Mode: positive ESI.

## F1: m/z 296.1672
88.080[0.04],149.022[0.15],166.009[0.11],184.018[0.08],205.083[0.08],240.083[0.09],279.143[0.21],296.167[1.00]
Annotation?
Precursor loses NH3 to 279.143. No formula scored well. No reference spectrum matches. Retention 12.5 min.

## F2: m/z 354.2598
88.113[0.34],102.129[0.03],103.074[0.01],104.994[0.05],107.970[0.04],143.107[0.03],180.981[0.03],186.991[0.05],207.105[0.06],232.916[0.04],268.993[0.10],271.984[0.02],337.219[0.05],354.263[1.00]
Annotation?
Small ions: 102.129 C6H16N+, 88.113 C5H14N+. No formula scored well. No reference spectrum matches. Retention 15.1 min.

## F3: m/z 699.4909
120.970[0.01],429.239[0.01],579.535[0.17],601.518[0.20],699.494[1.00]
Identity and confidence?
Likely formula C37H73O8P ([M+Na]+, ion C37H73NaO8P+). Likely class: Glycerophospholipids. Confidence 0.80. Retention 13.5 min.
Annotated peaks: 699.494 C37H73NaO8P+ (precursor); 601.518 C37H70NaO4+; 579.535 C35H72NaO4+; 429.239 C20H39NaO6P+

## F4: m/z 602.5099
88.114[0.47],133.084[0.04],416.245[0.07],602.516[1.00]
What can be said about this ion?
Tentative composition C36H69NNaO4+. This ion alone may not settle the call. Retention 7.3 min.

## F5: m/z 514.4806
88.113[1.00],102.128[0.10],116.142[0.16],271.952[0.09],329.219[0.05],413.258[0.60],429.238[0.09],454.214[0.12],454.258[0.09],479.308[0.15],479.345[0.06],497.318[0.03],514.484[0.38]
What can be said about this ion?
Small ions: 102.128 C6H16N+, 88.113 C5H14N+. No formula scored well. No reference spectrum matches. Retention 11.0 min.

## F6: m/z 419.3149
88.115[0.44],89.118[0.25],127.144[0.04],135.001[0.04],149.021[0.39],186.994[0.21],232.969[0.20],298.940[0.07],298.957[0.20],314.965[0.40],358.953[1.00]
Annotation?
Tentative composition C26H43O4+. This spectrum alone may not be enough to confirm it. Retention 12.2 min.

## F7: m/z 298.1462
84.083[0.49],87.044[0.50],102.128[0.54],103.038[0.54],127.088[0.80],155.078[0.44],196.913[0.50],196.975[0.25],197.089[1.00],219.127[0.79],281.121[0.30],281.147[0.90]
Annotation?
Precursor loses NH3 to 281.121. Small ions: 127.088 C6H11N2O+, 103.038 C4H7O3+, 102.128 C6H16N+, 87.044 C4H7O2+. Candidate ion formulas, none certain: C10H21N5NaO4+ (score 0.11, explains 69%). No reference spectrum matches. Retention 6.0 min.

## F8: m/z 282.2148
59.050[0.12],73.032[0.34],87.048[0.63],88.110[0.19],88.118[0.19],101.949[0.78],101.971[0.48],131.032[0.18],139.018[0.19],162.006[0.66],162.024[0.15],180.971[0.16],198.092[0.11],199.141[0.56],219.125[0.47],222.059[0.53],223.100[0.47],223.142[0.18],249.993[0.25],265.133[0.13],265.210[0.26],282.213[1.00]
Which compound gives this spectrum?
Precursor loses C3H9N to 223.142. Small ions: 59.050 C3H7O+. No formula scored well. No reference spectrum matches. Retention 6.1 min.

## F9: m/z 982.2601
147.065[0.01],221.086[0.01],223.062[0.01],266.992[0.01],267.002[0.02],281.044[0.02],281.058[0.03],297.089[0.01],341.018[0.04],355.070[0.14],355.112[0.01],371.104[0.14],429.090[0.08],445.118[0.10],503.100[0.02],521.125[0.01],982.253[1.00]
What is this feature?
Likely siloxane background ion. Confidence 0.95. Retention 8.3 min.

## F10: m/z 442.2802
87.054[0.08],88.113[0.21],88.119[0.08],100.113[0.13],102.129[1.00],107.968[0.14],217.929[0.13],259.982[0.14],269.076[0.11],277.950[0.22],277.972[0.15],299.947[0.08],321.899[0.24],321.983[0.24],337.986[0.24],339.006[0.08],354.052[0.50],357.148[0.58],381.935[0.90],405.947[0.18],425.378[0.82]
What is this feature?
Small ions: 100.113 C6H14N+, 88.113 C5H14N+, 87.054 C3H7N2O+. No formula scored well. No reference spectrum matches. Retention 15.2 min.

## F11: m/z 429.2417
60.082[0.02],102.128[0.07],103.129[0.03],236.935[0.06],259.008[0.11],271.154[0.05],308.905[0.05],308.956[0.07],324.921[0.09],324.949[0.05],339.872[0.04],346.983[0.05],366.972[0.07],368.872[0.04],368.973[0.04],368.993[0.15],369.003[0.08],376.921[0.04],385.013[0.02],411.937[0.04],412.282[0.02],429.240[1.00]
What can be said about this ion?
Small ions: 102.128 C6H16N+, 60.082 C3H10N+. No formula scored well. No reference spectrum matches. Retention 11.4 min.

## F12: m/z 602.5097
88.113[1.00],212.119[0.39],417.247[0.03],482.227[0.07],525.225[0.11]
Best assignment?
Small ions: 88.113 C5H14N+. Candidate ion formulas, none certain: C38H68NO4+ (score 0.15, explains 68%). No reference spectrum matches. Retention 15.5 min.

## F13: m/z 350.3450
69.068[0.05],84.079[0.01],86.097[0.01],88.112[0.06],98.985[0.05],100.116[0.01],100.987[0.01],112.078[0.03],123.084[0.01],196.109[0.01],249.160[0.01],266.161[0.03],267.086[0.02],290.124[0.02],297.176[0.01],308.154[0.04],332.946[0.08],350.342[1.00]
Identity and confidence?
Small ions: 88.112 C5H14N+, 86.097 C5H12N+. No formula scored well. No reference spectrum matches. Retention 7.8 min.

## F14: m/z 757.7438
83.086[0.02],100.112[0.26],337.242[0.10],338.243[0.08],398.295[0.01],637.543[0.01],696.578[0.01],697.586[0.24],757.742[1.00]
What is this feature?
Small ions: 100.112 C6H14N+, 83.086 C6H11+. No formula scored well. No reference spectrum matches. Retention 9.2 min.

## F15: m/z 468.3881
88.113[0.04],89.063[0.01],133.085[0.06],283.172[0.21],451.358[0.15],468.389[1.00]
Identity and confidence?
Tentative composition C24H54NO7+. This spectrum alone may not be enough to confirm it. Retention 9.7 min.

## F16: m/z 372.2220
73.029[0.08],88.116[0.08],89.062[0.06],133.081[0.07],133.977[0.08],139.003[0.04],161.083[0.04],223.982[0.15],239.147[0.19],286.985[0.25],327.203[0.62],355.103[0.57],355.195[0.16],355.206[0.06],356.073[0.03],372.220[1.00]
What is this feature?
Precursor loses NH3 to 355.195, CH3NO to 327.203. Small ions: 73.029 C3H5O2+. No formula scored well. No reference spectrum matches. Retention 9.9 min.

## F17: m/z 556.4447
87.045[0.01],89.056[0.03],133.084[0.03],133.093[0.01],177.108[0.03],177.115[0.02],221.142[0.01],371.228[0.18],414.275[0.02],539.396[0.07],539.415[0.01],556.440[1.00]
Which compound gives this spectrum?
Tentatively Octaethylene glycol monododecyl ether, CCCCCCCCCCCCOCCOCCOCCOCCOCCOCCOCCOCCO or a related isomer (C28H58O9, [M+NH4]+). A better scan would help confirm this. Confidence 0.65. Retention 8.0 min.
Possible structures for C28H58O9 [M+NH4]+ (probability): Octaethylene glycol monododecyl ether, CCCCCCCCCCCCOCCOCCOCCOCCOCCOCCOCCOCCO 0.65; something else 0.35
Annotated peaks: 556.440 C28H62NO9+ (precursor); 539.415 C28H59O9+; 371.228 C16H35O9+; 87.045 C4H7O2+

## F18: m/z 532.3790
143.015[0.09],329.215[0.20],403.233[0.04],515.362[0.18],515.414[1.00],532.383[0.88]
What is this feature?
Tentative composition C28H54NO8+. Retention 15.3 min.

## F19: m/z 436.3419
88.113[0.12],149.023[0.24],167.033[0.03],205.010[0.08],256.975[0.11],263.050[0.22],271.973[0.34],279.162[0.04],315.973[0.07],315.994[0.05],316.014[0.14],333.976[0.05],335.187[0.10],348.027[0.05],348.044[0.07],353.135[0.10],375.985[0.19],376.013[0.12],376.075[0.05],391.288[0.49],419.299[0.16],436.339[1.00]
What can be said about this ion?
Tentative composition C26H46NO4+. Retention 14.0 min.

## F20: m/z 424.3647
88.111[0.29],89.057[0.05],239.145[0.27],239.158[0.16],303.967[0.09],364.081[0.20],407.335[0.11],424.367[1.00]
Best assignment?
Tentative composition C22H50NO6+. Retention 6.7 min.

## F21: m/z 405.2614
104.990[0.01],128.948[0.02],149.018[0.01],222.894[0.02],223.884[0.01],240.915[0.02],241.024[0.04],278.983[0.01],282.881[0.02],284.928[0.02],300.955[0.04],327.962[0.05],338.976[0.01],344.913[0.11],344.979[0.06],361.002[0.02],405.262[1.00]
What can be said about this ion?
Tentative composition C22H38NaO5+. This ion alone may not settle the call. Retention 11.3 min.

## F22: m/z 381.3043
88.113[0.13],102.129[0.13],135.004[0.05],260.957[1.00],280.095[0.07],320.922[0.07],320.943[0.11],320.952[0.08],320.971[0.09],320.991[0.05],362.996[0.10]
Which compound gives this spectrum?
Small ions: 102.129 C6H16N+, 88.113 C5H14N+. No formula scored well. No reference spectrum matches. Retention 15.6 min.

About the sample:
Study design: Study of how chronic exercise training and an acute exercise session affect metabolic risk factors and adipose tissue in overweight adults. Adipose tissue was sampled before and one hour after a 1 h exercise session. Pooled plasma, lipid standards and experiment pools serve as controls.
Method: QTOF positive mode
Run type: standard
Material: lipid standards
Data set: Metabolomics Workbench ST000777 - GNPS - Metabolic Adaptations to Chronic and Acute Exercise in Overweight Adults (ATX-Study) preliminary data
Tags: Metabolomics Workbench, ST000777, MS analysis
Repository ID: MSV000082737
